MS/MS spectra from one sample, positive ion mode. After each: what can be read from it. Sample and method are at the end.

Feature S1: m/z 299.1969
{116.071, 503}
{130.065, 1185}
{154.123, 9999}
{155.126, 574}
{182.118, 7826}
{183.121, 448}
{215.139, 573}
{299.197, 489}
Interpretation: Likely formula C15H26N2O4 ([M+H]+, ion C15H27N2O4+). Likely class: Carboxylic acids and derivatives. Confidence 0.84. Retention 3.6 min.
Fragment ions: 299.197: precursor; 215.139: C10H19N2O3+ (C5H8O lost); 182.118: C10H16NO2+; 154.123: C9H16NO+; 130.065: C9H8N+; 116.071: C5H10NO2+

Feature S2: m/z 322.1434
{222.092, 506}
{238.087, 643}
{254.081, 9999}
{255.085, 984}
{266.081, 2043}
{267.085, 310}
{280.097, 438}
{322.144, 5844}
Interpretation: Likely formula C20H19NO3 ([M+H]+, ion C20H20NO3+). Confidence 0.79. Retention 6.2 min.
Candidates for C20H19NO3 [M+H]+, with the chance of each: C=C(C)C1CCC2=Cc3c(cc(-c4cccnc4)oc3=O)OC2C1 (0.06); Acronine, COc1cc2c(c3c1c(=O)c1ccccc1n3C)C=CC(C)(C)O2 (0.05); 3-ethyl-6-hydroxy-3,12-dimethylpyrano[2,3-c]acridin-7-one, CCC1(C)C=Cc2c(cc(O)c3c(=O)c4ccccc4n(C)c23)O1 (0.04); none of these (0.85)
Fragment ions: 322.144: precursor; 280.097: C17H14NO3+ (C3H6 lost); 266.081: C16H12NO3+ (C4H8 lost); 254.081: C15H12NO3+ (C5H8 lost); 238.087: C15H12NO2+ (C5H8O lost); 222.092: C15H12NO+

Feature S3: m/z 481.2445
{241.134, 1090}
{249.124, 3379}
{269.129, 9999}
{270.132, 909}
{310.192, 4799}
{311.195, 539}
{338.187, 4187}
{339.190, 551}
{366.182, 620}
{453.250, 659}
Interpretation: Likely formula C26H32N4O5 ([M+H]+, ion C26H33N4O5+). Confidence 0.85. Retention 6.0 min.
Fragment ions: 453.250: C25H33N4O4+ (CO lost); 366.182: C21H24N3O3+; 338.187: C20H24N3O2+; 310.192: C19H24N3O+; 269.129: C16H17N2O2+; 249.124: C13H17N2O3+; 241.134: C15H17N2O+

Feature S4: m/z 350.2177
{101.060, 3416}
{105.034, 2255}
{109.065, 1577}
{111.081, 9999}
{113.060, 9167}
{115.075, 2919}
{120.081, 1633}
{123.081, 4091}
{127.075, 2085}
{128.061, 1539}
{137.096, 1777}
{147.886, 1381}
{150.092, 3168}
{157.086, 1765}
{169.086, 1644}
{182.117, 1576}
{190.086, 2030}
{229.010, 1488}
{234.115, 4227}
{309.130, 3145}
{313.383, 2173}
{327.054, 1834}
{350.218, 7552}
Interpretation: By mass alone: 157.086 C8H13O3+, 150.092 C9H12NO+, 137.096 C9H13O+, 127.075 C7H11O2+, 123.081 C8H11O+, 120.081 C8H10N+, 115.075 C6H11O2+, 113.060 C6H9O2+, 111.081 C7H11O+, 109.065 C7H9O+, 101.060 C5H9O2+. Commonly read as 120.081 (phenylalanine immonium), though other structures fit. Retention 4.6 min.

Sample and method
Sample origin: Rhodococcus sp. OK519
MS platform: Q Exactive
Run details: method: C18 reverse phase, positive mode, Q Exactive; strain: Rhodococcus sp. OK519; extract: methanol-water (1:1); material: culture supernatant; medium: R2A
Project: Populus trees 153 microbial isolates
